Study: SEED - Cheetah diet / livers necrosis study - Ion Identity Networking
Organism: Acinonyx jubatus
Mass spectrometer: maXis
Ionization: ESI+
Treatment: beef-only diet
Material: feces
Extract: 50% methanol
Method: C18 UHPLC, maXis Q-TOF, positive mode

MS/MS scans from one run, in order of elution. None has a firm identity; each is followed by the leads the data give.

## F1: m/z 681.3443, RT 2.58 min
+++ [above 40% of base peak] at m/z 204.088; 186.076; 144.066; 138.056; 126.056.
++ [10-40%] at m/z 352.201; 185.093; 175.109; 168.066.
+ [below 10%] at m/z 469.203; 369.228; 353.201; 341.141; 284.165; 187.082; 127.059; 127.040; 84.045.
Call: By mass alone: 144.066 C6H10NO3+, 84.045 C4H6NO+. No formula scored well. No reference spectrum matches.

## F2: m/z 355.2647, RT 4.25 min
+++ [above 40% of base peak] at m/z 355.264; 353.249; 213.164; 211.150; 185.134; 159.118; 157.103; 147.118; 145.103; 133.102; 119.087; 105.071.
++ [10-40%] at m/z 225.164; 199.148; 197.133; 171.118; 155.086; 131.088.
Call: Composition C24H35O2+; not identified further. May be an in-source fragment.
Peaks:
- 355.264 C24H35O2+ (precursor)
- 225.164 C17H21+ (C7H14O2 lost)
- 211.150 C16H19+ (C8H16O2 lost)
- 199.148 C15H19+ (C9H16O2 lost)
- 197.133 C15H17+ (C9H18O2 lost)
- 185.134 C14H17+ (C10H18O2 lost)
- 171.118 C13H15+ (C11H20O2 lost)
- 159.118 C12H15+ (C12H20O2 lost)
- 157.103 C12H13+ (C12H22O2 lost)
- 155.086 C12H11+
- 147.118 C11H15+
- 145.103 C11H13+
- 133.102 C10H13+
- 119.087 C9H11+
- 105.071 C8H9+

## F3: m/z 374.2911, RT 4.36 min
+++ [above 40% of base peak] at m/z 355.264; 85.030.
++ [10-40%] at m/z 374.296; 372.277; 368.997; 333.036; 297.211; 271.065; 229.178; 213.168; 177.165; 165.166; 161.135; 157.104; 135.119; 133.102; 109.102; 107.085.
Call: Tentative composition C20H40NO5+.

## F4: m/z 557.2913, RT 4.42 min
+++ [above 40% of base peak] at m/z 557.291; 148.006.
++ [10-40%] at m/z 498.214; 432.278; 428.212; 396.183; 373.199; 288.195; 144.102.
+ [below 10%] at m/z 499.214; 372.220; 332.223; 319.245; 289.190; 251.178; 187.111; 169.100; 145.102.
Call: Likely formula C25H46N2O8S ([M+Na]+, ion C25H46N2NaO8S+). Another ion of the same compound would help confirm this.
Peaks:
- 557.291 C25H46N2NaO8S+ (precursor)
- 499.214 C21H36N2NaO8S+ (C4H10 lost)
- 498.214 C22H37NNaO8S+ (C3H9N lost)
- 396.183 C18H31NNaO5S+ (C7H15NO3 lost)
- 332.223 C18H31NNaO3+
- 289.190 C15H26N2NaO2+
- 288.195 C16H27NNaO2+
- 187.111 C11H16NaO+
- 148.006 C4H6NO3S+
- 145.102 C11H13+
- 144.102 C7H14NO2+

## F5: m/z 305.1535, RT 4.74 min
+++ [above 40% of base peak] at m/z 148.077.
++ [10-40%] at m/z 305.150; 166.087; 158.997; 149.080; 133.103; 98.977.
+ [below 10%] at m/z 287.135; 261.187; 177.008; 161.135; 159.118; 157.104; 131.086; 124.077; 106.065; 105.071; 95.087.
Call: Tentative composition C21H21O2+. May be an in-source fragment. Some main peaks are unassigned, so the spectrum may be mixed.

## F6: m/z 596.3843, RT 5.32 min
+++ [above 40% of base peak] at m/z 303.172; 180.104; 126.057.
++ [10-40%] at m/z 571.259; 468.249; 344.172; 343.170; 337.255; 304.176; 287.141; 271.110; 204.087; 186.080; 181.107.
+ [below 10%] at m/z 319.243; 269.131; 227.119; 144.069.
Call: By mass alone: 126.057 C6H8NO2+. No formula scored well. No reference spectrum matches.

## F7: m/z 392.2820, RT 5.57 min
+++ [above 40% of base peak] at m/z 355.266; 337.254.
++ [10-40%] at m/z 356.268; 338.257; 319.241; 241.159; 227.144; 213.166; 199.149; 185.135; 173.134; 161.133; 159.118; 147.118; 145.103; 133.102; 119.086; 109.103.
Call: Tentative composition C23H38NO4+. This spectrum alone may not be enough to confirm it.
Peaks:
- 213.166 C16H21+ (C7H17NO4 lost)
- 199.149 C15H19+ (C8H19NO4 lost)
- 185.135 C14H17+
- 173.134 C13H17+
- 161.133 C12H17+
- 159.118 C12H15+
- 147.118 C11H15+
- 145.103 C11H13+
- 133.102 C10H13+
- 119.086 C9H11+
- 109.103 C8H13+

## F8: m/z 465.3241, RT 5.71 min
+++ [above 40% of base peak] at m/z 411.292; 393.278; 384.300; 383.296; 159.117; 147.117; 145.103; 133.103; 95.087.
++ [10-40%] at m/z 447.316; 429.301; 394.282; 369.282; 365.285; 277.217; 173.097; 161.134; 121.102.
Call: Losses from the precursor: H2O to 447.316, 3 H2O to 411.292. By mass alone: 161.134 C12H17+, 145.103 C11H13+, 133.103 C10H13+, 121.102 C9H13+. Candidate ion formulas, none certain: C28H41N4O2+ (score 0.11, explains 77%). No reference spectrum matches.
